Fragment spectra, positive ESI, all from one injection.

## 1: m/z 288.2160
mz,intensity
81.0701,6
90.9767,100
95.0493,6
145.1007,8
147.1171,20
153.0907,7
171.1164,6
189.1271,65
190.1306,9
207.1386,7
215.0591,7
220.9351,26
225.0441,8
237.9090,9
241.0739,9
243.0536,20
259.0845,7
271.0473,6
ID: Tentative composition C15H30NO4+. This scan alone may not settle the call. Some main peaks are unassigned, so the spectrum may be mixed. RT = 1.3 min

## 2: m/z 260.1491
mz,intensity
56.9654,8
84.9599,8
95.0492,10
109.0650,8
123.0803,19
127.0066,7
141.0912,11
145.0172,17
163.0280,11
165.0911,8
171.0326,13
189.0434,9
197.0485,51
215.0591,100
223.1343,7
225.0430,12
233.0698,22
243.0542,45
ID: Tentative composition C12H22NO5+. This scan alone may not settle the call. Some main peaks are unassigned, so the spectrum may be mixed. RT = 1.3 min

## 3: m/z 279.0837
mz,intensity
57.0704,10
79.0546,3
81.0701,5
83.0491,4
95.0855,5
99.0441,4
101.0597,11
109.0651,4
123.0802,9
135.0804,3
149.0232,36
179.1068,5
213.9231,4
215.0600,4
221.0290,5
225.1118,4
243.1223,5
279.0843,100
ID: Tentative composition C12H16NaO6+. Estimated probability 0.58. RT = 1.3 min.
Chance of each structure for C12H16O6 [M+Na]+: Diethylsuccinoylsuccinate, CCOC(=O)C1=C(O)CC(C(=O)OCC)=C(O)C1: 9%; diethyl 3,6-dioxocyclohexane-1,2-dicarboxylate, CCOC(=O)C1C(=O)CCC(=O)C1C(=O)OCC: 7%; not listed: 84%
Annotated peaks: 279.0843: C12H16NaO6+ (precursor); 149.0232: C8H5O3+; 135.0804: C9H11O+; 123.0802: C8H11O+; 109.0651: C7H9O+; 101.0597: C5H9O2+; 99.0441: C5H7O2+; 95.0855: C7H11+; 83.0491: C5H7O+; 81.0701: C6H9+; 79.0546: C6H7+; 57.0704: C4H9+

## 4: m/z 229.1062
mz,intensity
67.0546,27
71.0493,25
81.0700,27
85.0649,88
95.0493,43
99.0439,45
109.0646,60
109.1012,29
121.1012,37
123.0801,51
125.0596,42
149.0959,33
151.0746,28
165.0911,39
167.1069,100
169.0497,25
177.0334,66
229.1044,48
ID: C11H17O5+; most likely C11H16O5 as [M+H]+. No structure assigned. This scan alone may not settle the call. Estimated probability 0.75. RT = 1.3 min.
Annotated peaks: 229.1044: C11H17O5+ (precursor); 169.0497: C8H9O4+ (loss of C3H8O); 167.1069: C10H15O2+ (loss of CH2O3); 165.0911: C10H13O2+ (loss of CH2O2 + H2O); 151.0746: C9H11O2+ (loss of C2H6O3); 149.0959: C10H13O+ (loss of CH4O4); 125.0596: C7H9O2+; 123.0801: C8H11O+; 121.1012: C9H13+; 109.1012: C8H13+; 109.0646: C7H9O+; 99.0439: C5H7O2+; 95.0493: C6H7O+; 85.0649: C5H9O+; 81.0700: C6H9+; 71.0493: C4H7O+; 67.0546: C5H7+

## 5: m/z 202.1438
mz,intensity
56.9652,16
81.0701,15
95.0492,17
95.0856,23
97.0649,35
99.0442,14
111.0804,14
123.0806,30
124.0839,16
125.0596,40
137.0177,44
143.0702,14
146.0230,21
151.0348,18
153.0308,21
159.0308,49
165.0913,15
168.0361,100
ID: C10H20NO3+; most likely C10H16O3 as [M+NH4]+. No structure assigned. Some main peaks are unassigned, so the spectrum may be mixed. RT = 1.3 min

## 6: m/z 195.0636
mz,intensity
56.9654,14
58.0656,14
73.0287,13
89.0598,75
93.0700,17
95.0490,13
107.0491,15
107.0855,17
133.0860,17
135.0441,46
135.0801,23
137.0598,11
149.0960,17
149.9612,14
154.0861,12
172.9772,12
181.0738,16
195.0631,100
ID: Tentative composition C8H12NaO4+. This scan alone may not settle the call. Estimated probability 0.76. RT = 1.3 min.
Annotated peaks: 195.0631: C8H12NaO4+ (precursor); 137.0598: C8H9O2+ (loss of H3NaO2); 135.0441: C8H7O2+ (loss of H5NaO2); 107.0491: C7H7O+ (loss of CH5NaO3); 95.0490: C6H7O+; 93.0700: C7H9+; 89.0598: C4H9O2+; 73.0287: C3H5O2+

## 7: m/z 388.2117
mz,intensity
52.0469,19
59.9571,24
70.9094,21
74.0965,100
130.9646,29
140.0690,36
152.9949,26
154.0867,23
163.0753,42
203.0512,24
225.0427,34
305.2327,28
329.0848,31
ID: Tentative composition C22H30NO5+. Some main peaks are unassigned, so the spectrum may be mixed. RT = 1.3 min

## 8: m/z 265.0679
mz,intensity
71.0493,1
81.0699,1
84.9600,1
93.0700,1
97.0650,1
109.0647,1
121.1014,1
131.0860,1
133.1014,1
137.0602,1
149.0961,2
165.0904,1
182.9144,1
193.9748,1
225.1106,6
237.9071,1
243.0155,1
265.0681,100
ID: C11H14NaO6+; most likely C11H14O6 as [M+Na]+. No structure assigned. Likely class: Organooxygen compounds. Another ion of the same compound would help confirm this. Estimated probability 0.93. RT = 1.3 min.
Annotated peaks: 265.0681: C11H14NaO6+ (precursor); 137.0602: C8H9O2+; 109.0647: C7H9O+; 97.0650: C6H9O+; 93.0700: C7H9+; 81.0699: C6H9+; 71.0493: C4H7O+

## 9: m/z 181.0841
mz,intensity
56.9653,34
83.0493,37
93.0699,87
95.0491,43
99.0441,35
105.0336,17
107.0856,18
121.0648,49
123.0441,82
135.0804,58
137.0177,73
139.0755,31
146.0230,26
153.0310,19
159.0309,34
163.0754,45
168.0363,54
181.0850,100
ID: Tentative composition C8H14NaO3+. This scan alone may not settle the call. RT = 1.3 min

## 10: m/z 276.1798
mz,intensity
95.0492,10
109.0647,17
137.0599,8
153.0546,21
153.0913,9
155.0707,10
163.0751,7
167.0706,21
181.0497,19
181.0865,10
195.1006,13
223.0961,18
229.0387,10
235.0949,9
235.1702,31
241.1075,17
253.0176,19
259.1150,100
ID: Tentative composition C13H26NO5+. Another ion of the same compound would help confirm this. Some main peaks are unassigned, so the spectrum may be mixed. RT = 1.3 min

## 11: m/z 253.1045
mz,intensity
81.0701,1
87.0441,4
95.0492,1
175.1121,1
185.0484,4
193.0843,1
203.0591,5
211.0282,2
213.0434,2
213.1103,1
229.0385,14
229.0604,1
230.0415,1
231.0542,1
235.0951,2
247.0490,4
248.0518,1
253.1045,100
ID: C11H18NaO5+; most likely C11H18O5 as [M+Na]+. No structure assigned. RT = 1.3 min

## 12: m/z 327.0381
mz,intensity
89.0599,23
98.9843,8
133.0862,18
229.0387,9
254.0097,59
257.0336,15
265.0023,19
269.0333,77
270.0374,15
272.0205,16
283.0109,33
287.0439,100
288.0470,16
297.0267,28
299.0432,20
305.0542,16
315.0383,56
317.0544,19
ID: Formula candidates: C10H15O10S+ 0.13. Mass differences fit CO to 299.0432, CH2O to 297.0267. Fragments with one fitting formula: 133.0862 C6H13O3+, 89.0599 C4H9O2+. Often a marker: 133.0862 (polyethylene glycol unit), 89.0599 (polyethylene glycol unit); isomers are possible. RT = 1.3 min

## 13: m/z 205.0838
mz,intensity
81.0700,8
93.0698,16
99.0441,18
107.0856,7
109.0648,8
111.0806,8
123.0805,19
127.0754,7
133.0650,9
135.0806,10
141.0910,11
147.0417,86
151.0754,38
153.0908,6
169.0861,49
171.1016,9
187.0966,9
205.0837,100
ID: Tentative composition C10H14NaO3+. Estimated probability 0.65. RT = 1.4 min.
Chance of each structure for C10H14O3 [M+Na]+: 2,2,6-trimethyl-7,7a-dihydro-3aH-1,3-benzodioxol-4-one, CC1=CC(=O)C2OC(C)(C)OC2C1: 5%; 2,2-dimethyl-4,4a,8,8a-tetrahydro-1,3-benzodioxin-5-one, CC1(C)OCC2C(=O)C=CCC2O1: 4%; 2,2,3a-trimethyl-4,7a-dihydro-1,3-benzodioxol-5-one, CC1(C)OC2C=CC(=O)CC2(C)O1: 3%; not listed: 88%
Annotated peaks: 205.0837: C10H14NaO3+ (precursor); 169.0861: C9H13O3+ (loss of CHNa); 153.0908: C9H13O2+ (loss of CHNaO); 151.0754: C9H11O2+ (loss of CH3NaO); 147.0417: C7H8NaO2+ (loss of C3H6O); 141.0910: C8H13O2+ (loss of C2HNaO); 135.0806: C9H11O+ (loss of CH3NaO2); 133.0650: C9H9O+ (loss of CH5NaO2); 127.0754: C7H11O2+ (loss of C3H3NaO); 123.0805: C8H11O+ (loss of C2H3NaO2); 111.0806: C7H11O+ (loss of C3H3NaO2); 109.0648: C7H9O+ (loss of C3H5NaO2); 107.0856: C8H11+ (loss of C2H3NaO3); 99.0441: C5H7O2+; 93.0698: C7H9+; 81.0700: C6H9+

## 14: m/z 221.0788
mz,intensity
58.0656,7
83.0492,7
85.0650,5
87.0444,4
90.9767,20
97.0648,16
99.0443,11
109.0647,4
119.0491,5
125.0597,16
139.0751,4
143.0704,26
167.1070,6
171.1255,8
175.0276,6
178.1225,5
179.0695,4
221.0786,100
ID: C10H14NaO4+; most likely C10H14O4 as [M+Na]+. No structure assigned. This scan alone may not settle the call. Estimated probability 0.70. RT = 1.4 min.
Chance of each structure for C10H14O4 [M+Na]+: Guaifenesin, COc1ccccc1OCC(O)CO: 14%; not listed: 86%
Annotated peaks: 221.0786: C10H14NaO4+ (precursor); 179.0695: C10H11O3+ (loss of H3NaO); 143.0704: C7H11O3+ (loss of C3H3NaO); 139.0751: C8H11O2+ (loss of C2H3NaO2); 125.0597: C7H9O2+ (loss of C3H5NaO2); 119.0491: C8H7O+; 109.0647: C7H9O+; 99.0443: C5H7O2+; 97.0648: C6H9O+; 87.0444: C4H7O2+; 85.0650: C5H9O+; 83.0492: C5H7O+

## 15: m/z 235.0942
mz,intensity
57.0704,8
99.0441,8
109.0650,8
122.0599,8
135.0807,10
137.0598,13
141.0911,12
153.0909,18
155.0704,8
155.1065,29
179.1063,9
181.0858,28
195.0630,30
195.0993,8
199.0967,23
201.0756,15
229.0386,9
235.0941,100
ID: C11H16NaO4+; most likely C11H16O4 as [M+Na]+. No structure assigned. This scan alone may not settle the call. Estimated probability 0.87. RT = 1.4 min.
Annotated peaks: 235.0941: C11H16NaO4+ (precursor); 199.0967: C10H15O4+ (loss of CHNa); 195.0630: C8H12NaO4+ (loss of C3H4); 181.0858: C10H13O3+ (loss of CH3NaO); 155.1065: C9H15O2+ (loss of C2HNaO2); 155.0704: C8H11O3+ (loss of C3H5NaO); 153.0909: C9H13O2+ (loss of C2H3NaO2); 141.0911: C8H13O2+ (loss of C3H3NaO2); 137.0598: C8H9O2+ (loss of C3H7NaO2); 135.0807: C9H11O+; 109.0650: C7H9O+; 99.0441: C5H7O2+; 57.0704: C4H9+

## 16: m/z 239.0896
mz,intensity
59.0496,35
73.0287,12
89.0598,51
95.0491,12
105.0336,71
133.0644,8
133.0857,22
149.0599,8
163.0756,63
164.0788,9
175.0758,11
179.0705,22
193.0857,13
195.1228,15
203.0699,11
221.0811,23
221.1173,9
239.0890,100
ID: Tentative composition C10H16NaO5+. Another ion of the same compound would help confirm this. Estimated probability 0.74. RT = 1.4 min.
Annotated peaks: 239.0890: C10H16NaO5+ (precursor); 179.0705: C10H11O3+ (loss of H5NaO2); 163.0756: C10H11O2+ (loss of H5NaO3); 149.0599: C9H9O2+ (loss of CH7NaO3); 133.0857: C6H13O3+; 133.0644: C9H9O+; 105.0336: C7H5O+; 95.0491: C6H7O+; 89.0598: C4H9O2+; 73.0287: C3H5O2+; 59.0496: C3H7O+

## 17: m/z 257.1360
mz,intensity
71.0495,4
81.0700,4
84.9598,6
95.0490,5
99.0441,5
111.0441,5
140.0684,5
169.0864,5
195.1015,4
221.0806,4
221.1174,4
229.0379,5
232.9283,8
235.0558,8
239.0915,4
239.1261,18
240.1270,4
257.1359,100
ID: Tentative composition C11H22NaO5+. Estimated probability 0.64. RT = 1.4 min.
Annotated peaks: 257.1359: C11H22NaO5+ (precursor); 239.1261: C11H20NaO4+ (loss of H2O); 169.0864: C9H13O3+ (loss of C2H9NaO2); 111.0441: C6H7O2+; 99.0441: C5H7O2+; 95.0490: C6H7O+; 81.0700: C6H9+; 71.0495: C4H7O+

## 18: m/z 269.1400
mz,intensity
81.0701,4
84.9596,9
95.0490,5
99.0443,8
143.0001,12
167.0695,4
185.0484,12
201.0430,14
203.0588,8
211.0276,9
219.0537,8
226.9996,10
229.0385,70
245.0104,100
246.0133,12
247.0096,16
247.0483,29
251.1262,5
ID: Likely calcium adduct ion: CaC11H26O3Na+. Estimated probability 0.59. RT = 1.4 min

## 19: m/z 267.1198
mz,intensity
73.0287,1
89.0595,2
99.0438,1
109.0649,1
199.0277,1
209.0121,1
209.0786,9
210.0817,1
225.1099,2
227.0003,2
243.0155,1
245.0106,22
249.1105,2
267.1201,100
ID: Ion formula C12H20NaO5+; adduct and structure open. This scan alone may not settle the call. RT = 1.4 min

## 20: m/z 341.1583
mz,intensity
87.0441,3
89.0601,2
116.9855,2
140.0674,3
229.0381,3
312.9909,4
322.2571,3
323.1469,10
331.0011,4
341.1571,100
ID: Mass differences fit H2O to 323.1469. Fragments with one fitting formula: 89.0601 C4H9O2+, 87.0441 C4H7O2+. Often a marker: 89.0601 (polyethylene glycol unit); isomers are possible. RT = 1.4 min

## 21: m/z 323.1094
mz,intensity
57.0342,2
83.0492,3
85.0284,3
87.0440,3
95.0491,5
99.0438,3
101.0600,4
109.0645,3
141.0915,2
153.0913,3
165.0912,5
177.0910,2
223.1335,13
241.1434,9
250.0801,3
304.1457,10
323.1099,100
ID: Fragments with one fitting formula: 141.0915 C8H13O2+, 101.0600 C5H9O2+, 87.0440 C4H7O2+, 85.0284 C4H5O2+, 83.0492 C5H7O+, 57.0342 C3H5O+. RT = 1.4 min

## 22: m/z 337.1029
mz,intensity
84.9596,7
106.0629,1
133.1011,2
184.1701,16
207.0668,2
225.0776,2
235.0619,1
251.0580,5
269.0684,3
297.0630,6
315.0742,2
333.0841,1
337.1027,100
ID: Tentative composition C18H18NaO5+. This scan alone may not settle the call. RT = 1.4 min

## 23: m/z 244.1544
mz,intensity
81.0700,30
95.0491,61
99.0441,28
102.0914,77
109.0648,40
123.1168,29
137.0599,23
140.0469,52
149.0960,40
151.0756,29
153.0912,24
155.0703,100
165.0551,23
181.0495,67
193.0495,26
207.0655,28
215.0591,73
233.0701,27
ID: Tentative composition C12H22NO4+. Estimated probability 0.81. RT = 1.4 min.
Annotated peaks: 155.0703: C8H11O3+ (loss of C4H11NO); 153.0912: C9H13O2+ (loss of C3H9NO2); 151.0756: C9H11O2+ (loss of C3H11NO2); 149.0960: C10H13O+ (loss of C2H9NO3); 140.0469: C7H8O3+•; 123.1168: C9H15+; 109.0648: C7H9O+; 99.0441: C5H7O2+; 95.0491: C6H7O+; 81.0700: C6H9+

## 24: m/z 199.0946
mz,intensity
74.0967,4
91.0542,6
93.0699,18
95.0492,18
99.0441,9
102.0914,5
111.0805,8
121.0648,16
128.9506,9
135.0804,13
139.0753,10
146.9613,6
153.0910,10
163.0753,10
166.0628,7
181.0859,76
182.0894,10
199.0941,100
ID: Fragments with one fitting formula: 121.0648 C8H9O+, 111.0805 C7H11O+, 99.0441 C5H7O2+, 95.0492 C6H7O+, 93.0699 C7H9+, 91.0542 C7H7+. RT = 1.4 min

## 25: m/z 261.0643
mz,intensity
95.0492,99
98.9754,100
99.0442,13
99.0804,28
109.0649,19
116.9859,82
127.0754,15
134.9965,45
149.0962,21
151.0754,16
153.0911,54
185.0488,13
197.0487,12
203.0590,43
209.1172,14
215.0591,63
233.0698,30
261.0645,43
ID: Likely calcium adduct ion: CaC9H17O6+. Estimated probability 0.55. RT = 1.4 min

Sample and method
Organism: Homo sapiens
Instrument: Q Exactive
Study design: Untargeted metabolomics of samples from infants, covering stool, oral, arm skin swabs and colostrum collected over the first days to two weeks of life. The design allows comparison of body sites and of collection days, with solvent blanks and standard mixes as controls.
Sample metadata: extract: ethanol-water (9:1); method: C18 reverse phase, positive ESI, Q Exactive; time: day 1; material: arm skin swab
MassIVE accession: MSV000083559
